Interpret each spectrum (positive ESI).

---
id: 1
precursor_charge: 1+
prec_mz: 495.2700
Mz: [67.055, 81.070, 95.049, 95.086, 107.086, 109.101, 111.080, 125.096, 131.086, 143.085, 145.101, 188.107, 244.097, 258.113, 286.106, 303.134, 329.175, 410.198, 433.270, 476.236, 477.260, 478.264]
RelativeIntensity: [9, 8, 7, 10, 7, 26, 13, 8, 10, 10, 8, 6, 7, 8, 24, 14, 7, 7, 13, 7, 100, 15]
ion: ["C5H7+", "C6H9+", "C6H7O+", "C7H11+", "C8H11+", "C8H13+", "C7H11O+", "C8H13O+", "C10H11+", "C11H11+", "C11H13+", "C12H14NO+", "C14H14NO3+", "C15H16NO3+", null, "C16H19N2O4+ (C9H20O4 lost)", "C20H25O4+ (C5H14N2O4 lost)", "C24H28NO5+ (CH11NO3 lost)", "C24H37N2O5+ (CH2O3 lost)", null, "C25H37N2O7+ (H2O lost)", null]
-> Tentative composition C25H39N2O8+. Another ion of the same compound would help confirm this. Estimated probability 0.57. RT 2.6 min.

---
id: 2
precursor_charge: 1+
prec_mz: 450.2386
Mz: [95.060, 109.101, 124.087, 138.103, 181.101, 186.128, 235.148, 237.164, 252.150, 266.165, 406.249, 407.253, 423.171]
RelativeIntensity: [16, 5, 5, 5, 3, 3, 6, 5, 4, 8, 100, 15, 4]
ion: ["C5H7N2+", "C8H13+", "C6H10N3+", "C7H12N3+", null, null, "C18H19+", "C18H21+", null, "C17H20N3+ (C9H12O4 lost)", "C25H32N3O2+ (CO2 lost)", null, null]
-> Tentative composition C26H32N3O4+. Estimated probability 0.60. RT 2.7 min.
Ranked candidates for C26H31N3O4 [M+H]+: O=C(O)c1nc2ccccc2n(C2CC3CCC(C2)N3C23CC4CC(CC(O)(C4)C2)C3)c1=O (8%) | O=C(O)c1nc2cc(O)ccc2n(C2CC3C=CCC(C2)N3C2CC3CCCC(C3)C2)c1=O (in silico) (5%) | not listed (87%)

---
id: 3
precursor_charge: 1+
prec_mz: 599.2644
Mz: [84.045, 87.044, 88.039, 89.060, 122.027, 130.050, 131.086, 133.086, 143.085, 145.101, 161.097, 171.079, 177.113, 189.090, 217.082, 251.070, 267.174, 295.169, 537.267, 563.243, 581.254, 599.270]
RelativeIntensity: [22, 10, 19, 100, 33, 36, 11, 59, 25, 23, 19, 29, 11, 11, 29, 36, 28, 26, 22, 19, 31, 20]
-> Neutral losses: H2O to 581.254, 2 H2O to 563.243. Small ions: 145.101 C11H13+, 143.085 C11H11+, 131.086 C10H11+, 130.050 C5H8NO3+, 89.060 C4H9O2+, 88.039 C3H6NO2+, 87.044 C4H7O2+, 84.045 C4H6NO+. RT 2.6 min.

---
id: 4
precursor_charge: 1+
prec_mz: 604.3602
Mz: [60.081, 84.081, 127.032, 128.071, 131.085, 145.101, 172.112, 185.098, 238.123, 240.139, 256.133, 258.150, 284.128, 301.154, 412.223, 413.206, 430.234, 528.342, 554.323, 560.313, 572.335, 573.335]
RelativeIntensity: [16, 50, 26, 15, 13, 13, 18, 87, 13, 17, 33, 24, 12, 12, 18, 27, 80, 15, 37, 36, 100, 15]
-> Neutral losses: CH4O to 572.335. Small ions: 172.112 C12H14N+, 145.101 C11H13+, 131.085 C10H11+, 84.081 C5H10N+, 60.081 C3H10N+. RT 2.7 min.

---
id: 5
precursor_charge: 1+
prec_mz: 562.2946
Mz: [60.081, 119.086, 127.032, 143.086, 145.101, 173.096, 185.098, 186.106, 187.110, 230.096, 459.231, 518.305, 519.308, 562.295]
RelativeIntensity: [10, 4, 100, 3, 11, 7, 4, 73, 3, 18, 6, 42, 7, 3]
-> Neutral losses: CO2 to 518.305. Small ions: 145.101 C11H13+, 60.081 C3H10N+. RT 2.6 min.

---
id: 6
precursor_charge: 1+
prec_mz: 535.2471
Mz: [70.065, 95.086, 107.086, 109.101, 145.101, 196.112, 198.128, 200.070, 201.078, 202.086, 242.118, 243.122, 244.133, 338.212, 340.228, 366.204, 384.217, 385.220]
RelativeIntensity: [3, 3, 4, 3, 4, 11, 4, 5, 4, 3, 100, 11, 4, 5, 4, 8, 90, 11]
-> Ranked ion formulas (unconfirmed): C27H39N2O7S+ (100% of fragment height). RT 2.7 min.

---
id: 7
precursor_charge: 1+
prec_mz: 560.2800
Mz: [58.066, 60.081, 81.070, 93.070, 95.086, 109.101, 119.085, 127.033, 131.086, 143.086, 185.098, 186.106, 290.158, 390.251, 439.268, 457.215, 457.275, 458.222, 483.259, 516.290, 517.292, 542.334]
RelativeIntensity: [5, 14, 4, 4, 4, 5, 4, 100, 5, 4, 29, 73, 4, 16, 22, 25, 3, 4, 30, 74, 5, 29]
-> Neutral losses: CO2 to 516.290. Small ions: 131.086 C10H11+, 109.101 C8H13+, 60.081 C3H10N+. RT 2.6 min.

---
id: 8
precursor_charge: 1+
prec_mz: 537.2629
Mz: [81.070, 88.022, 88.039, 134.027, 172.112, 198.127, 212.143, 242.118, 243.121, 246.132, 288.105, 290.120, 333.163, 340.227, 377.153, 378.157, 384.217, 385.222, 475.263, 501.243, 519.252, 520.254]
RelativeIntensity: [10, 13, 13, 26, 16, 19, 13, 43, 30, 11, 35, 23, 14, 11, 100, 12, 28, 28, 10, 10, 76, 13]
ion: ["C6H9+", "C3H6NS+", "C3H6NO2+", "C4H8NO2S+", "C12H14N+", "C14H16N+", "C15H18N+", "C15H16NO2+", "C16H19S+", "C15H20NS+", "C16H18NO2S+", "C16H20NO2S+", "C18H25N2O2S+", "C22H30NO2+ (C5H11NO5S lost)", "C19H25N2O4S+ (C8H16O3 lost)", null, "C23H30NO4+ (C4H11NO3S lost)", null, "C26H39N2O4S+ (CH2O3 lost)", "C27H37N2O5S+ (2 H2O lost)", "C27H39N2O6S+ (H2O lost)", null]
-> C27H41N2O7S+; most likely C27H40N2O7S as [M+H]+. No structure assigned. Estimated probability 0.76. RT 2.7 min.

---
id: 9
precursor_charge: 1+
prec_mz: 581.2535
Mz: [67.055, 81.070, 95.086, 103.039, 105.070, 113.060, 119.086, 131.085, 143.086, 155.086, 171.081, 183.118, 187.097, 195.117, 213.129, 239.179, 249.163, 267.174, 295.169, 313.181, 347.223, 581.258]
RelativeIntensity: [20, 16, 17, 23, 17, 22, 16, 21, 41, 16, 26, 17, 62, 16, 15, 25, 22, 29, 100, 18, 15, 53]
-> Ranked ion formulas (unconfirmed): C36H37O7+ (96% of fragment height). The first would be C36H36O7 as [M+H]+. Assuming C36H37O7+: peaks explained: 313.181 C20H25O3+, 295.169 C20H23O2+, 267.174 C19H23O+, 249.163 C19H21+, 239.179 C18H23+, 195.117 C15H15+, 187.097 C9H15O4+, 171.081 C12H11O+, 155.086 C12H11+, 143.086 C11H11+, 131.085 C10H11+, 119.086 C9H11+, 113.060 C6H9O2+, 105.070 C8H9+, 103.039 C4H7O3+, 95.086 C7H11+, 81.070 C6H9+, 67.055 C5H7+. RT 2.6 min.

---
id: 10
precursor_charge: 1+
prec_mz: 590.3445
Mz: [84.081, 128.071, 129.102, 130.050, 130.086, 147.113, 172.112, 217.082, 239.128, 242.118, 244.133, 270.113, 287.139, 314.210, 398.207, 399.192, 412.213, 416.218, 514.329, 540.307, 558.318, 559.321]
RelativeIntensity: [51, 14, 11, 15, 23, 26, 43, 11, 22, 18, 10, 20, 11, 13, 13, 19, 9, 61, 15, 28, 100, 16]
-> Neutral losses: CH4O to 558.318. Small ions: 172.112 C12H14N+, 147.113 C6H15N2O2+, 130.086 C6H12NO2+, 130.050 C5H8NO3+, 84.081 C5H10N+. Ranked ion formulas (unconfirmed): C31H48N3O8+ (96% of fragment height). RT 2.7 min.

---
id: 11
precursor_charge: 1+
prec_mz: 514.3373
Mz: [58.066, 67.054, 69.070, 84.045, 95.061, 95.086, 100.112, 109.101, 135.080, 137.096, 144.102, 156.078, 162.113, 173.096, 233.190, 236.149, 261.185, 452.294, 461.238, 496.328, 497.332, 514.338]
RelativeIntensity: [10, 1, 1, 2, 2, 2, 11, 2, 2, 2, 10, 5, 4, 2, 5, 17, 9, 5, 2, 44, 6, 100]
ion: ["C3H8N+", null, null, null, null, "C7H11+", "C6H14N+", "C8H13+", "C9H11O+", null, "C7H14NO2+", null, "C7H16NO3+", null, "C16H25O+", "C10H22NO5+", "C17H25O2+", null, null, "C27H46NO7+ (H2O lost)", null, "precursor"]
-> Tentative composition C27H48NO8+. Estimated probability 0.67. RT 2.6 min.

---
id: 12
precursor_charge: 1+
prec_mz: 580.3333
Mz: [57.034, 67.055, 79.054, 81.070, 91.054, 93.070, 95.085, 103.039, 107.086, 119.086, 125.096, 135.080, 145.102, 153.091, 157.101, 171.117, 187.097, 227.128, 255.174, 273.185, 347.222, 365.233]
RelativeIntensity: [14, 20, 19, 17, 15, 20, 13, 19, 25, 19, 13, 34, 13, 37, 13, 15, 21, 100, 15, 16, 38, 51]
ion: ["C3H5O+", "C5H7+", "C6H7+", "C6H9+", "C7H7+", "C7H9+", "C7H11+", "C4H7O3+", "C8H11+", "C9H11+", "C8H13O+", "C9H11O+", "C11H13+", "C9H13O2+", "C12H13+", "C13H15+", "C9H15O4+", "C12H19O4+", "C18H23O+", "C18H25O2+", null, null]
-> C27H50NO12+; most likely C27H46O12 as [M+NH4]+. No structure assigned. This scan alone may not settle the call. Estimated probability 0.84. RT 2.6 min.

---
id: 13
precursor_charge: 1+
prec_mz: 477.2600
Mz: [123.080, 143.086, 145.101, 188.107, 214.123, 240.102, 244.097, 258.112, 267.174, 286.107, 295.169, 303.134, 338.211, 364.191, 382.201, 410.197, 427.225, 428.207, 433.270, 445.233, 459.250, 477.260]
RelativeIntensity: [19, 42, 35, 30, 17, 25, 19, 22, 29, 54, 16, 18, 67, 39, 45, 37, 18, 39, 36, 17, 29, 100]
ion: ["C8H11O+", "C11H11+", "C11H13+", "C12H14NO+", "C14H16NO+", "C15H14NO2+", "C14H14NO3+", "C15H16NO3+", "C19H23O+", "C16H16NO4+ (C9H21NO3 lost)", "C20H23O2+ (C5H14N2O5 lost)", "C16H19N2O4+ (C9H18O3 lost)", "C22H28NO2+ (C3H9NO5 lost)", "C23H26NO3+ (C2H11NO4 lost)", "C23H28NO4+ (C2H9NO3 lost)", "C24H28NO5+ (CH9NO2 lost)", "C24H31N2O5+ (CH6O2 lost)", "C24H30NO6+ (CH7NO lost)", "C24H37N2O5+ (CO2 lost)", "C24H33N2O6+ (CH4O lost)", "C25H35N2O6+ (H2O lost)", "precursor"]
-> Tentative composition C25H37N2O7+. Estimated probability 0.83. RT 2.7 min.

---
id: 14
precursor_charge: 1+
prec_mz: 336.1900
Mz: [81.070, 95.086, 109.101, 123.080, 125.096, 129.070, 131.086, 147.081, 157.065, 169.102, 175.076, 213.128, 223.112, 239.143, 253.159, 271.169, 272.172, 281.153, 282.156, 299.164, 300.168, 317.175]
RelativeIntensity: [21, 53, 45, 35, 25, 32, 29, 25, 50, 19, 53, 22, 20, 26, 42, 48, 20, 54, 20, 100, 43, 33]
ion: ["C6H9+", "C7H11+", "C8H13+", "C8H11O+", "C8H13O+", "C10H9+", "C10H11+", "C10H11O+ (C7H15N3O3 lost)", "C11H9O+ (C6H17N3O3 lost)", "C13H13+ (C4H13N3O4 lost)", "C11H11O2+ (C6H15N3O2 lost)", "C15H17O+ (C2H9N3O3 lost)", "C16H15O+ (CH11N3O3 lost)", "C15H17N3+•", "C16H19N3+•", "C16H21N3O+•", null, "C17H19N3O+•", null, "C17H21N3O2+•", null, "C17H23N3O3+•"]
-> Tentative composition C17H26N3O4+. This scan alone may not settle the call. Estimated probability 0.68. RT 2.6 min.
Ranked candidates for C17H25N3O4 [M+H]+: Gly-Leu-Phe, CC(C)CC(NC(=O)CN)C(=O)NC(Cc1ccccc1)C(=O)O (18%) | Gly-Phe-Leu, CC(C)CC(NC(=O)C(Cc1ccccc1)NC(=O)CN)C(=O)O (3%) | Gly-Phe-Ile, CCC(C)C(NC(=O)C(Cc1ccccc1)NC(=O)CN)C(=O)O (3%) | Gly-Ile-Phe, CCC(C)C(NC(=O)CN)C(=O)NC(Cc1ccccc1)C(=O)O (3%) | not listed (73%)

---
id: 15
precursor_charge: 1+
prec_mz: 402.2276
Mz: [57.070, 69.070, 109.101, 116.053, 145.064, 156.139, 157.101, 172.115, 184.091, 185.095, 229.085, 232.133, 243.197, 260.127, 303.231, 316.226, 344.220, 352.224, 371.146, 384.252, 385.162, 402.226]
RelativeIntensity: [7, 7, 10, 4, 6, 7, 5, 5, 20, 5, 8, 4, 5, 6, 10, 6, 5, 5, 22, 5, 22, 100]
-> Small ions: 157.101 C12H13+, 156.139 C9H18NO+, 109.101 C8H13+, 69.070 C5H9+, 57.070 C4H9+. RT 2.5 min.

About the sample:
Source given for the study: environmental samples
MS platform: Q Exactive
Preparation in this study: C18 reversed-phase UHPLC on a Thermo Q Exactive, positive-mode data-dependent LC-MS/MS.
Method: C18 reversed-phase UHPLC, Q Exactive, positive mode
Data set: EMP 500 Metabolomics
Repository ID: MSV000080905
